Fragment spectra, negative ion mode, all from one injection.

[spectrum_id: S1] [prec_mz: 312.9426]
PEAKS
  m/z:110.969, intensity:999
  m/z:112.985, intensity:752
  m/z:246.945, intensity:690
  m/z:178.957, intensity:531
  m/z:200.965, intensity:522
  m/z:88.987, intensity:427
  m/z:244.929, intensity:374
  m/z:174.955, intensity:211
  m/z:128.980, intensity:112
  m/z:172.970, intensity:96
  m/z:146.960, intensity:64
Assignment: Reads as inorganic or metal-containing ion. Collision energy 28.

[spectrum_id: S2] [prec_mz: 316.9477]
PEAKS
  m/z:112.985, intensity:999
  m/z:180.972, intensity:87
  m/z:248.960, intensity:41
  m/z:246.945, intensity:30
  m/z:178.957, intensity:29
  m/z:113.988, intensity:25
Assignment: Probably not a sample metabolite as such: salt cluster ion, C5HO6F6Na2-. Collision energy 28.

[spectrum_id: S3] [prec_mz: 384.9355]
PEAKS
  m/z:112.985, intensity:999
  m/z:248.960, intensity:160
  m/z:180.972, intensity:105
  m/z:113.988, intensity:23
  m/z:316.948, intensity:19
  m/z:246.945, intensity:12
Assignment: Probably not a sample metabolite as such: salt cluster ion, C6O6F9Na2-. Collision energy 28.
